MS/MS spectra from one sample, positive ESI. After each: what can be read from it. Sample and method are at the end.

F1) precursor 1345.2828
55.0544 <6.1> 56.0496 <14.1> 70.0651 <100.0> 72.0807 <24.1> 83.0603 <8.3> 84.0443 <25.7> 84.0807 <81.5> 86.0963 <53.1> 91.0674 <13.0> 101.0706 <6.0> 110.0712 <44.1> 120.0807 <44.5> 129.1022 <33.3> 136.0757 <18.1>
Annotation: Small ions: 136.0757 C8H10NO+, 129.1022 C6H13N2O+, 120.0807 C8H10N+, 110.0712 C5H8N3+, 101.0706 C4H9N2O+, 86.0963 C5H12N+, 84.0807 C5H10N+, 84.0443 C4H6NO+, 83.0603 C4H7N2+, 72.0807 C4H10N+, 70.0651 C4H8N+, 56.0496 C3H6N+, 55.0544 C4H7+. Possible markers: 136.0757 (tyrosine immonium), 120.0807 (phenylalanine immonium), 110.0712 (histidine immonium). Elutes at 4.9 min.

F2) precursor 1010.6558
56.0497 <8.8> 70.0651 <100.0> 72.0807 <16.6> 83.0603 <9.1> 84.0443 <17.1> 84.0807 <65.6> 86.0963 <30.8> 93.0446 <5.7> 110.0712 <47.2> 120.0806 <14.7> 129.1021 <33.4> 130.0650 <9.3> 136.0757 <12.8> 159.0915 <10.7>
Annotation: Small ions: 159.0915 C10H11N2+, 136.0757 C8H10NO+, 130.0650 C9H8N+, 129.1021 C6H13N2O+, 120.0806 C8H10N+, 110.0712 C5H8N3+, 93.0446 C5H5N2+, 86.0963 C5H12N+, 84.0807 C5H10N+, 84.0443 C4H6NO+, 83.0603 C4H7N2+, 72.0807 C4H10N+, 70.0651 C4H8N+, 56.0497 C3H6N+. Possible markers: 110.0712 (histidine immonium), 86.0963 (leucine or isoleucine immonium), 84.0807 (lysine or pipecolate immonium). Elutes at 4.9 min.

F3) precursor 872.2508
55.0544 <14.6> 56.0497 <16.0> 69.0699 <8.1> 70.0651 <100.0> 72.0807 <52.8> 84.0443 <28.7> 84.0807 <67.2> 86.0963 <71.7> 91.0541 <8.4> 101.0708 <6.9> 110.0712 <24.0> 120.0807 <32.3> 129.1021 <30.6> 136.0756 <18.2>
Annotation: Small ions: 136.0756 C8H10NO+, 129.1021 C6H13N2O+, 120.0807 C8H10N+, 110.0712 C5H8N3+, 101.0708 C4H9N2O+, 91.0541 C7H7+, 86.0963 C5H12N+, 84.0807 C5H10N+, 84.0443 C4H6NO+, 72.0807 C4H10N+, 70.0651 C4H8N+, 69.0699 C5H9+, 56.0497 C3H6N+, 55.0544 C4H7+. Possible markers: 136.0756 (tyrosine immonium), 120.0807 (phenylalanine immonium), 110.0712 (histidine immonium). Elutes at 4.9 min.

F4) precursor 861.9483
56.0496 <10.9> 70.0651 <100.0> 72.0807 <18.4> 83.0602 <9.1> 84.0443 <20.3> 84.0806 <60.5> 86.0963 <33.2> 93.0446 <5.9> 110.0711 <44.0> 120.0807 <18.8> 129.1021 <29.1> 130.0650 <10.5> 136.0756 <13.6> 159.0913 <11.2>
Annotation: Small ions: 159.0913 C10H11N2+, 136.0756 C8H10NO+, 130.0650 C9H8N+, 129.1021 C6H13N2O+, 120.0807 C8H10N+, 110.0711 C5H8N3+, 93.0446 C5H5N2+, 86.0963 C5H12N+, 84.0806 C5H10N+, 84.0443 C4H6NO+, 83.0602 C4H7N2+, 72.0807 C4H10N+, 70.0651 C4H8N+, 56.0496 C3H6N+. Possible markers: 120.0807 (phenylalanine immonium), 110.0711 (histidine immonium), 86.0963 (leucine or isoleucine immonium). Elutes at 4.9 min.

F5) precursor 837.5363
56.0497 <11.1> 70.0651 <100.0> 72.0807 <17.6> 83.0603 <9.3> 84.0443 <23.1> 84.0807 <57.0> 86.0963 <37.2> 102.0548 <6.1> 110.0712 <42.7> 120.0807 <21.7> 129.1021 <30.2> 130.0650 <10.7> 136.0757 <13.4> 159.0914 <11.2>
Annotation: Small ions: 159.0914 C10H11N2+, 136.0757 C8H10NO+, 130.0650 C9H8N+, 129.1021 C6H13N2O+, 120.0807 C8H10N+, 110.0712 C5H8N3+, 102.0548 C4H8NO2+, 86.0963 C5H12N+, 84.0807 C5H10N+, 84.0443 C4H6NO+, 83.0603 C4H7N2+, 72.0807 C4H10N+, 70.0651 C4H8N+, 56.0497 C3H6N+. Possible markers: 120.0807 (phenylalanine immonium), 110.0712 (histidine immonium), 86.0963 (leucine or isoleucine immonium). Elutes at 4.9 min.

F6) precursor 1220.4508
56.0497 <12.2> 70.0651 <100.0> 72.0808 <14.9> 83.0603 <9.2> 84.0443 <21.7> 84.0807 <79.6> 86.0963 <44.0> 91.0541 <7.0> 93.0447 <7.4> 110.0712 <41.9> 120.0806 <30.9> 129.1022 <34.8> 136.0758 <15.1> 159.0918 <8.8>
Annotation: Small ions: 159.0918 C10H11N2+, 136.0758 C8H10NO+, 129.1022 C6H13N2O+, 120.0806 C8H10N+, 110.0712 C5H8N3+, 93.0447 C5H5N2+, 91.0541 C7H7+, 86.0963 C5H12N+, 84.0807 C5H10N+, 84.0443 C4H6NO+, 83.0603 C4H7N2+, 72.0808 C4H10N+, 70.0651 C4H8N+, 56.0497 C3H6N+. Possible markers: 136.0758 (tyrosine immonium), 120.0806 (phenylalanine immonium), 110.0712 (histidine immonium). Elutes at 4.9 min.

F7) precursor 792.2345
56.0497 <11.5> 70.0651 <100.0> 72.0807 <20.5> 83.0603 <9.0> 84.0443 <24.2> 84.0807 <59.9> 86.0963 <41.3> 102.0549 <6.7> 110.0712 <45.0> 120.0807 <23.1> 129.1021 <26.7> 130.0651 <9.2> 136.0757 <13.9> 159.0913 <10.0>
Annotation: Small ions: 159.0913 C10H11N2+, 136.0757 C8H10NO+, 130.0651 C9H8N+, 129.1021 C6H13N2O+, 120.0807 C8H10N+, 110.0712 C5H8N3+, 102.0549 C4H8NO2+, 86.0963 C5H12N+, 84.0807 C5H10N+, 84.0443 C4H6NO+, 83.0603 C4H7N2+, 72.0807 C4H10N+, 70.0651 C4H8N+, 56.0497 C3H6N+. Possible markers: 120.0807 (phenylalanine immonium), 110.0712 (histidine immonium), 86.0963 (leucine or isoleucine immonium). Elutes at 4.9 min.

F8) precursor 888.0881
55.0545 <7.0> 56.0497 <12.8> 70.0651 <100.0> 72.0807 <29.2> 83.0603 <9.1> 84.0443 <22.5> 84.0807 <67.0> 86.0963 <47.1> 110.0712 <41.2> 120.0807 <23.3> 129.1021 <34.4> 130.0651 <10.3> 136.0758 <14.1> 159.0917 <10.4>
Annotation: Small ions: 159.0917 C10H11N2+, 136.0758 C8H10NO+, 130.0651 C9H8N+, 129.1021 C6H13N2O+, 120.0807 C8H10N+, 110.0712 C5H8N3+, 86.0963 C5H12N+, 84.0807 C5H10N+, 84.0443 C4H6NO+, 83.0603 C4H7N2+, 72.0807 C4H10N+, 70.0651 C4H8N+, 56.0497 C3H6N+, 55.0545 C4H7+. Possible markers: 120.0807 (phenylalanine immonium), 110.0712 (histidine immonium), 86.0963 (leucine or isoleucine immonium). Elutes at 4.9 min.

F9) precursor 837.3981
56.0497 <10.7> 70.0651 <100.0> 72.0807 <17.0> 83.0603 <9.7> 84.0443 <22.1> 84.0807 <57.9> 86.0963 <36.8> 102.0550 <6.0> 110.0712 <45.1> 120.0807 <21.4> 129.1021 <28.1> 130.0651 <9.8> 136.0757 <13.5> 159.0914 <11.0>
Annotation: Small ions: 159.0914 C10H11N2+, 136.0757 C8H10NO+, 130.0651 C9H8N+, 129.1021 C6H13N2O+, 120.0807 C8H10N+, 110.0712 C5H8N3+, 102.0550 C4H8NO2+, 86.0963 C5H12N+, 84.0807 C5H10N+, 84.0443 C4H6NO+, 83.0603 C4H7N2+, 72.0807 C4H10N+, 70.0651 C4H8N+, 56.0497 C3H6N+. Possible markers: 120.0807 (phenylalanine immonium), 110.0712 (histidine immonium), 86.0963 (leucine or isoleucine immonium). Elutes at 4.9 min.

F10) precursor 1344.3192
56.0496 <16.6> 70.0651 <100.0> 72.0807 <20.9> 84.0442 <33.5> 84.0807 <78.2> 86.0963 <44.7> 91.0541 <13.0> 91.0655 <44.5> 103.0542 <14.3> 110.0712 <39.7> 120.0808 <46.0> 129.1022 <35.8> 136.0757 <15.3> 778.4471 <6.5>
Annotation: Small ions: 136.0757 C8H10NO+, 129.1022 C6H13N2O+, 120.0808 C8H10N+, 110.0712 C5H8N3+, 103.0542 C8H7+, 91.0541 C7H7+, 86.0963 C5H12N+, 84.0807 C5H10N+, 84.0442 C4H6NO+, 72.0807 C4H10N+, 70.0651 C4H8N+, 56.0496 C3H6N+. Possible markers: 136.0757 (tyrosine immonium), 120.0808 (phenylalanine immonium), 110.0712 (histidine immonium). Elutes at 4.9 min.

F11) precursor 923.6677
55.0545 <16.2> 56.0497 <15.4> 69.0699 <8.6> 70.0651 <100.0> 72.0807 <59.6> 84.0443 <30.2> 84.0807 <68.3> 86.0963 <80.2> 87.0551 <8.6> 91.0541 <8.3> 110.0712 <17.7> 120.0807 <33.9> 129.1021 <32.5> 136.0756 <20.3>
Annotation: Small ions: 136.0756 C8H10NO+, 129.1021 C6H13N2O+, 120.0807 C8H10N+, 110.0712 C5H8N3+, 91.0541 C7H7+, 87.0551 C3H7N2O+, 86.0963 C5H12N+, 84.0807 C5H10N+, 84.0443 C4H6NO+, 72.0807 C4H10N+, 70.0651 C4H8N+, 69.0699 C5H9+, 56.0497 C3H6N+, 55.0545 C4H7+. Possible markers: 136.0756 (tyrosine immonium), 120.0807 (phenylalanine immonium), 110.0712 (histidine immonium). Elutes at 4.9 min.

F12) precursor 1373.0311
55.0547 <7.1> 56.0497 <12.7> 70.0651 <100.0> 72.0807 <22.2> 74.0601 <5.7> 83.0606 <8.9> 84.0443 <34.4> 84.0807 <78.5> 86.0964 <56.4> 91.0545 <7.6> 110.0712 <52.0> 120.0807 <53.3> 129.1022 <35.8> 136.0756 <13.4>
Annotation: Small ions: 136.0756 C8H10NO+, 129.1022 C6H13N2O+, 120.0807 C8H10N+, 110.0712 C5H8N3+, 91.0545 C7H7+, 86.0964 C5H12N+, 84.0807 C5H10N+, 84.0443 C4H6NO+, 83.0606 C4H7N2+, 74.0601 C3H8NO+, 72.0807 C4H10N+, 70.0651 C4H8N+, 56.0497 C3H6N+, 55.0547 C4H7+. Possible markers: 120.0807 (phenylalanine immonium), 110.0712 (histidine immonium), 86.0964 (leucine or isoleucine immonium). Elutes at 4.9 min.

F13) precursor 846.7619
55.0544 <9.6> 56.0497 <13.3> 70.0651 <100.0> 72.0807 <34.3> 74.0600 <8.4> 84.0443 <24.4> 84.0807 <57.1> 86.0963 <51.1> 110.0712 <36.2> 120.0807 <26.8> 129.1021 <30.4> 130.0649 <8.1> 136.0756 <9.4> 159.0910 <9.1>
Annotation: Small ions: 159.0910 C10H11N2+, 136.0756 C8H10NO+, 130.0649 C9H8N+, 129.1021 C6H13N2O+, 120.0807 C8H10N+, 110.0712 C5H8N3+, 86.0963 C5H12N+, 84.0807 C5H10N+, 84.0443 C4H6NO+, 74.0600 C3H8NO+, 72.0807 C4H10N+, 70.0651 C4H8N+, 56.0497 C3H6N+, 55.0544 C4H7+. Possible markers: 120.0807 (phenylalanine immonium), 110.0712 (histidine immonium), 86.0963 (leucine or isoleucine immonium). Elutes at 4.9 min.

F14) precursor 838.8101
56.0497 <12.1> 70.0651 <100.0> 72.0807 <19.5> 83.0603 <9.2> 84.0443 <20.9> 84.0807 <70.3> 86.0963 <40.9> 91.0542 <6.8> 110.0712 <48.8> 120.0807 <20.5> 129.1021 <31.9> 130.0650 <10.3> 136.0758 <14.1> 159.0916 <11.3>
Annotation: Small ions: 159.0916 C10H11N2+, 136.0758 C8H10NO+, 130.0650 C9H8N+, 129.1021 C6H13N2O+, 120.0807 C8H10N+, 110.0712 C5H8N3+, 91.0542 C7H7+, 86.0963 C5H12N+, 84.0807 C5H10N+, 84.0443 C4H6NO+, 83.0603 C4H7N2+, 72.0807 C4H10N+, 70.0651 C4H8N+, 56.0497 C3H6N+. Possible markers: 120.0807 (phenylalanine immonium), 110.0712 (histidine immonium), 86.0963 (leucine or isoleucine immonium). Elutes at 4.9 min.

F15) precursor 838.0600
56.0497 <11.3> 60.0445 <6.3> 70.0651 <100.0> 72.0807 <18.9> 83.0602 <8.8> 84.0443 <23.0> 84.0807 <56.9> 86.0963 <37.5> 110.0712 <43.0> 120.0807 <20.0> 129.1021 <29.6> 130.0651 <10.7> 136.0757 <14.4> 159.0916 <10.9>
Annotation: Small ions: 159.0916 C10H11N2+, 136.0757 C8H10NO+, 130.0651 C9H8N+, 129.1021 C6H13N2O+, 120.0807 C8H10N+, 110.0712 C5H8N3+, 86.0963 C5H12N+, 84.0807 C5H10N+, 84.0443 C4H6NO+, 83.0602 C4H7N2+, 72.0807 C4H10N+, 70.0651 C4H8N+, 60.0445 C2H6NO+, 56.0497 C3H6N+. Possible markers: 120.0807 (phenylalanine immonium), 110.0712 (histidine immonium), 86.0963 (leucine or isoleucine immonium). Elutes at 4.9 min.

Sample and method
Sample origin: Mus musculus
MS platform: Q Exactive
Run details: material: liver; extract: 70% methanol; genotype: wild type
Title: BAAT knockout mouse metabolome
Keywords: Mouse, bile acid, BAAT
